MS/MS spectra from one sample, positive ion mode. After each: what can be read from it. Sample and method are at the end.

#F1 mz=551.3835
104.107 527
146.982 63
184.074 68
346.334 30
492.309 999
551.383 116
Best ion formula, uncertain: C32H52N2NaO4+. Another ion of the same compound would help confirm this. Eluted at 470 s.
Peaks:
  104.107: C5H14NO+
  184.074: C10H11NNaO+
  492.309: C29H43NNaO4+ loss of C3H9N
  551.383: C32H52N2NaO4+ (precursor)

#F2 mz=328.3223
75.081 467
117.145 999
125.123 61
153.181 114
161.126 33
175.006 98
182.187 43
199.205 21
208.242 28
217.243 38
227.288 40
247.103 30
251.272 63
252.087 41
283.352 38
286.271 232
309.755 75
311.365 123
Best ion formula, uncertain: C20H42NO2+. Much of the strong signal is not assigned to this ion. Eluted at 462 s.

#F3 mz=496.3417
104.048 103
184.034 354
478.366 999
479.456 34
Ion formula C24H51NO7P+; adduct and structure open. This scan alone may not settle the call. Much of the strong signal is not assigned to this ion. Eluted at 468 s.

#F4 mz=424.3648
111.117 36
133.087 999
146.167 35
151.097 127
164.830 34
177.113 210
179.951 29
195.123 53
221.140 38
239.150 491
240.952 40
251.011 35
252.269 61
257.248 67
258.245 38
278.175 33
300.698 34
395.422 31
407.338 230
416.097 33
Tentatively Laureth-5, CCCCCCCCCCCCOCCOCCOCCOCCOCCO or a related isomer (C22H46O6, [M+NH4]+). Likely class: Organooxygen compounds. Eluted at 461 s.
Candidates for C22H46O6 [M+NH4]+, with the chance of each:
  Laureth-5, CCCCCCCCCCCCOCCOCCOCCOCCOCCO 0.63
  something else 0.37
Peaks:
  151.097: C6H15O4+
  195.123: C8H19O5+
  239.150: C10H23O6+
  407.338: C22H47O6+ loss of NH3

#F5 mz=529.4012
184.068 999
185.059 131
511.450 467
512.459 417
Best ion formula, uncertain: C32H53N2O4+. This scan alone may not settle the call. Much of the strong signal is not assigned to this ion. Eluted at 463 s.

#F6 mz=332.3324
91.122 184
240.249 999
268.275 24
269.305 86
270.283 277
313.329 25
Best ion formula, uncertain: C23H42N+. Much of the strong signal is not assigned to this ion. Eluted at 458 s.

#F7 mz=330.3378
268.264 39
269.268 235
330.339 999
Ion formula C20H44NO2+; adduct and structure open. This scan alone may not settle the call. Eluted at 469 s.

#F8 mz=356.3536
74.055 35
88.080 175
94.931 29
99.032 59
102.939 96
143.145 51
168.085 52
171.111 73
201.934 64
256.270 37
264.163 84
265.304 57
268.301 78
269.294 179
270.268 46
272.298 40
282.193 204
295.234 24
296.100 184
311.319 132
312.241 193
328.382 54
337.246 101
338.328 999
Best ion formula, uncertain: C22H46NO2+. Much of the strong signal is not assigned to this ion. Eluted at 467 s.

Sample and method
Organism: Homo sapiens
Mass spectrometer: LTQ Orbitrap Velos
Sample metadata: treatment: viral protein orf6 plasmid; strain: HEK293T; time: 48 h; material: cells
Study: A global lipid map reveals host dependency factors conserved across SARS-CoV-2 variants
